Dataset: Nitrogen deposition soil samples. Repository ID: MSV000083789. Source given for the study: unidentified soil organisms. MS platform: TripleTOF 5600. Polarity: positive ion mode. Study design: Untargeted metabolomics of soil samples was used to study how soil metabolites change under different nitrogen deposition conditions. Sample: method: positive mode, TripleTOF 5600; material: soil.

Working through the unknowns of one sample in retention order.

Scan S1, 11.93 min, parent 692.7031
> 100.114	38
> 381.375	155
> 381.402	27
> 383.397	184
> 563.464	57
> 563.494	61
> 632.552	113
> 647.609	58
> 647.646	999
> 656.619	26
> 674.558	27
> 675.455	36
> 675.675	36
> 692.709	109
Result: Precursor loses C2H7N to 647.646. Formula candidates: C44H90N3O2+ (47% of fragment height); C49H90N+ (28% of fragment height). Assuming C44H90N3O2+: peaks explained: 647.646 C42H83N2O2+, 383.397 C24H51N2O+, 381.375 C25H49O2+. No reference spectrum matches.

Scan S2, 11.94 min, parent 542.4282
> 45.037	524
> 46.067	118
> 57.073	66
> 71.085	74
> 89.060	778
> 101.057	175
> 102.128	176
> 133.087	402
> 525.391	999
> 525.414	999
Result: By mass alone: 102.128 C6H16N+, 89.060 C4H9O2+, 71.085 C5H11+. Often a marker: 89.060 (polyethylene glycol unit); isomers are possible. Formula: undetermined. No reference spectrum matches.

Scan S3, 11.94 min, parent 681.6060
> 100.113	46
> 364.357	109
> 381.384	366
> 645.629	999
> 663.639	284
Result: Best ion formula, uncertain: C42H81O6+. This ion alone may not settle the call. Some main peaks are unassigned, so the spectrum may be mixed.

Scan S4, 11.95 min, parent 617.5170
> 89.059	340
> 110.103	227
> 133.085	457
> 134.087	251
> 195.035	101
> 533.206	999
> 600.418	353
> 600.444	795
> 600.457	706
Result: Best ion formula, uncertain: C37H70NaO5+. This ion alone may not settle the call.

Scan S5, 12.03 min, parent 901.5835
> 515.238	15
> 531.236	42
> 531.255	17
> 559.235	41 (C34H31N4O4+)
> 563.192	12
> 563.263	41 (C34H35N4O4+)
> 575.263	15
> 590.242	23
> 591.258	466 (C35H35N4O5+)
> 622.277	41
> 623.277	162
> 869.548	102
> 869.587	42
> 901.579	999 (precursor)
Result: Best ion formula, uncertain: C56H77N4O6+. Class: Tetrapyrroles and derivatives.

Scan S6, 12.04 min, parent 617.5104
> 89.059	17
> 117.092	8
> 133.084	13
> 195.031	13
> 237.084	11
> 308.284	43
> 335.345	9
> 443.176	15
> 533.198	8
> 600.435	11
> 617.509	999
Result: Best ion formula, uncertain: C37H70NaO5+. This ion alone may not settle the call.

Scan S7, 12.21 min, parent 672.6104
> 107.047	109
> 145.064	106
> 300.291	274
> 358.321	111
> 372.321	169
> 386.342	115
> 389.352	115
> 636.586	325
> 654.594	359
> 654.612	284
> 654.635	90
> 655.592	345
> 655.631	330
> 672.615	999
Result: Precursor loses 2 H2O to 636.586. Formula: undetermined. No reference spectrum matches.

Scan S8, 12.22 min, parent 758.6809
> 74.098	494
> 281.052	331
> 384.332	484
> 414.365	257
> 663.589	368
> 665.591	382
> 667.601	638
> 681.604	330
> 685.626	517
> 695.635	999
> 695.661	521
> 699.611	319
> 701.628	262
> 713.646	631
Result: Precursor loses C3H9N to 699.611. By mass alone: 74.098 C4H12N+. Formula: undetermined. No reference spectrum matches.

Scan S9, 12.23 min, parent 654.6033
> 262.252	144 (C18H32N+)
> 263.240	49
> 280.266	133 (C18H34NO+)
> 298.275	61 (C18H36NO2+)
> 356.356	37
> 600.562	59 (C36H74NO5+ loss of C4H6)
> 618.556	47
> 618.586	135 (C40H76NO3+ loss of 2 H2O)
> 636.588	999 (C40H78NO4+ loss of H2O)
> 654.603	761 (precursor)
Result: Tentatively the lipid Cer 40:1;O4 (C40H79NO5, [M+H]+).

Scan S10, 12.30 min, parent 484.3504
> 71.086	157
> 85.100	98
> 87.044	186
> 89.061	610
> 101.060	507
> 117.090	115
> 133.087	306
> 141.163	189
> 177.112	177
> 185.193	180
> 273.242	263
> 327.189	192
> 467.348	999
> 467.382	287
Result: By mass alone: 141.163 C10H21+, 89.061 C4H9O2+, 87.044 C4H7O2+, 85.100 C6H13+, 71.086 C5H11+. Often a marker: 89.061 (polyethylene glycol unit); isomers are possible. Formula: undetermined. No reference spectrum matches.

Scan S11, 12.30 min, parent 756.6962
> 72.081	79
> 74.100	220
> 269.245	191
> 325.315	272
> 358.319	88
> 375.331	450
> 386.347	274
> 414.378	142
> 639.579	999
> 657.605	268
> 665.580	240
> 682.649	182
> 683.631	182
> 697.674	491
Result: By mass alone: 72.081 C4H10N+. Formula: undetermined. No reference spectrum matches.

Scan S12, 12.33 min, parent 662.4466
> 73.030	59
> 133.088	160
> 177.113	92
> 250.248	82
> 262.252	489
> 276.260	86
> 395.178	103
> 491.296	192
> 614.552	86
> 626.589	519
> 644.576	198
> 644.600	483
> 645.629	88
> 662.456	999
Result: By mass alone: 73.030 C3H5O2+. Formula: undetermined. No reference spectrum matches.

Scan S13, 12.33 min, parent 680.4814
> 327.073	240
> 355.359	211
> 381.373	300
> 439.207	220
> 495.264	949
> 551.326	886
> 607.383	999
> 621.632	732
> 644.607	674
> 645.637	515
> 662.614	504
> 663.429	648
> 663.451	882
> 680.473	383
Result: Best ion formula, uncertain: C42H67NO4P+.

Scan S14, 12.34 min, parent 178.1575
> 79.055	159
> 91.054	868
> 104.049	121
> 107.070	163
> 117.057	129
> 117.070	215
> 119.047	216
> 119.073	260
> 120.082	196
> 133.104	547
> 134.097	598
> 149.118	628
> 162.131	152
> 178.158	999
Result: Best ion formula, uncertain: C12H20N+.

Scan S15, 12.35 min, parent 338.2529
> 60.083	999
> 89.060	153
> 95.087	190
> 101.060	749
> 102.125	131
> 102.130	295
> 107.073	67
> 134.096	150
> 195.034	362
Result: By mass alone: 95.087 C7H11+, 89.060 C4H9O2+. Often a marker: 89.060 (polyethylene glycol unit); isomers are possible. Formula: undetermined. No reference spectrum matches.

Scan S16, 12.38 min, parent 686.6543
> 105.071	90 (C8H9+)
> 385.329	24
> 386.340	946 (C26H44NO+)
> 387.344	77
> 403.367	401 (C26H47N2O+)
> 404.369	34
> 668.613	121
> 669.626	999 (C44H81N2O2+ loss of NH3)
Result: Ion C44H84N3O2+, likely [M+NH4]+ of C44H80N2O2; structure open.
Ranked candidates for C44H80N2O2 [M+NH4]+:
  CCCCCCCCCCCCCCCCCC(=O)NCc1cccc(CNC(=O)CCCCCCCCCCCCCCCCC)c1, p=48%
  CCCCCCCCCCCCCCCCCC(=O)NCc1ccc(CNC(=O)CCCCCCCCCCCCCCCCC)cc1, p=3%
  not listed, p=49%

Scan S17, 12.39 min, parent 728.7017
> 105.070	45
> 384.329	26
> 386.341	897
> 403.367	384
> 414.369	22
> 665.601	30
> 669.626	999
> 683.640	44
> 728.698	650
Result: Precursor loses C3H9N to 669.626. Formula candidates: C47H90N3O2+ (86% of fragment height). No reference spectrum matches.

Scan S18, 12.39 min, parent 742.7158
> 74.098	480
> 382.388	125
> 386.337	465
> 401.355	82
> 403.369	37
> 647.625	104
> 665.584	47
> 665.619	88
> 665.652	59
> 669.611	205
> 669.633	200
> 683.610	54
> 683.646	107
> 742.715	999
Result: Precursor loses C3H9N to 683.646. By mass alone: 74.098 C4H12N+. Formula: undetermined. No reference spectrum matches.

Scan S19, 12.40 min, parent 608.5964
> 95.086	34
> 256.263	160 (C16H34NO+)
> 334.342	134
> 352.352	155
> 352.367	29
> 360.314	38
> 370.357	55
> 572.550	68
> 572.567	52
> 590.583	999 (C39H76NO2+ loss of H2O)
> 591.563	32
> 608.597	247 (precursor)
Result: The ion is C39H78NO3+.

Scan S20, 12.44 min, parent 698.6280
> 262.245	79
> 380.381	109
> 386.342	83
> 386.353	90
> 509.485	79
> 644.606	258
> 653.664	90
> 662.595	289
> 662.631	72
> 663.588	361 (C42H79O5+ loss of H2O + NH3)
> 669.601	109 (C41H81O6+ loss of CH3N)
> 669.644	127
> 680.618	750 (C42H82NO5+ loss of H2O)
> 698.632	999 (precursor)
Result: Best ion formula, uncertain: C42H84NO6+.

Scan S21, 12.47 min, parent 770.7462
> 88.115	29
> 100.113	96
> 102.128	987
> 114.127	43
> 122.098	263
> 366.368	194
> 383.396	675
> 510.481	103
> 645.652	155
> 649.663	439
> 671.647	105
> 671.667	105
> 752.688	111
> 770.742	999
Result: By mass alone: 122.098 C8H12N+, 102.128 C6H16N+, 100.113 C6H14N+. Formula: undetermined. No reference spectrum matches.

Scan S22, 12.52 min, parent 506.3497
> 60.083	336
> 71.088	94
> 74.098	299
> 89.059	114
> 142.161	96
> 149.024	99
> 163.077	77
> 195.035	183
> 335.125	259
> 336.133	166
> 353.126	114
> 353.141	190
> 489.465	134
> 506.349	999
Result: By mass alone: 89.059 C4H9O2+, 74.098 C4H12N+. Often a marker: 89.059 (polyethylene glycol unit); isomers are possible. Formula: undetermined. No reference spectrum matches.

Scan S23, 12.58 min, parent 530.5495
> 59.052	181
> 71.086	248 (C5H11+)
> 75.045	535 (C3H7O2+)
> 85.101	434 (C6H13+)
> 93.054	340 (C3H9O3+)
> 133.086	68
> 303.280	154
> 303.298	205
> 513.523	999 (C33H69O3+ loss of NH3)
> 513.536	266
Result: Probably MG O-30:0, C33H68O3, as [M+NH4]+.

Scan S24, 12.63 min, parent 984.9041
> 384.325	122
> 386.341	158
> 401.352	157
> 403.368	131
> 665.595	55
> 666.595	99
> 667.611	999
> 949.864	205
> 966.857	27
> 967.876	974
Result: Precursor loses NH3 to 967.876, H2O + NH3 to 949.864. Formula: undetermined. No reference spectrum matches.

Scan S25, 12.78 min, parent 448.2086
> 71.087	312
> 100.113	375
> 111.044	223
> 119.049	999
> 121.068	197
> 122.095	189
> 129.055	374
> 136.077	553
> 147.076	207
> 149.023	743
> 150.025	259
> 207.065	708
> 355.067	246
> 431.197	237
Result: By mass alone: 100.113 C6H14N+, 71.087 C5H11+. Formula candidates: C22H30N3O7+ (78% of fragment height). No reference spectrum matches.

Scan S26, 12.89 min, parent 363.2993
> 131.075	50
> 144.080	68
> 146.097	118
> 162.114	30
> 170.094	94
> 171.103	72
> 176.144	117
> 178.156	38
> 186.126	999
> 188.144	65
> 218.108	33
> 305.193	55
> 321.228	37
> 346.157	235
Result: By mass alone: 146.097 C10H12N+. Formula candidates: C22H39N2O2+ (51% of fragment height). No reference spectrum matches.

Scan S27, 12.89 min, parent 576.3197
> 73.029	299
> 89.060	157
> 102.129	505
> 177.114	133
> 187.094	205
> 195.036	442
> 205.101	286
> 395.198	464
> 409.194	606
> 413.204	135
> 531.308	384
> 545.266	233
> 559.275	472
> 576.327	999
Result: By mass alone: 102.129 C6H16N+, 89.060 C4H9O2+, 73.029 C3H5O2+. Often a marker: 89.060 (polyethylene glycol unit); isomers are possible. Formula: undetermined. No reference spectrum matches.

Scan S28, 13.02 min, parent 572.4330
> 85.104	41
> 89.060	249 (C4H9O2+)
> 133.087	188 (C6H13O3+)
> 177.114	126 (C8H17O4+)
> 185.191	119 (C12H25O+)
> 221.137	58 (C10H21O5+)
> 229.219	56
> 265.168	53
> 273.243	54 (C16H33O3+)
> 371.228	35 (C16H35O9+)
> 415.271	42
> 467.364	35
> 555.403	659
> 572.438	999 (precursor)
Result: Ion C28H62NO10+, likely [M+NH4]+ of C28H58O10; structure open. Class: Organooxygen compounds.
Ranked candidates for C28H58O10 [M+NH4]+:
  CCCCCCCCCCOCCOCCOCCOCCOCCOCCOCCOCCOCCO, p=32%
  CC(C)CCCCCCCOCCOCCOCCOCCOCCOCCOCCOCCOCCO, p=4%
  not listed, p=64%

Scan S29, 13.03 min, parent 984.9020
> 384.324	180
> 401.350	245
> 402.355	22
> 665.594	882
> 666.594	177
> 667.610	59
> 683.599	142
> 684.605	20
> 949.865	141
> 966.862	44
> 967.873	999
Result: Precursor loses NH3 to 967.873, H2O + NH3 to 949.865. Formula: undetermined. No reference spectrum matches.
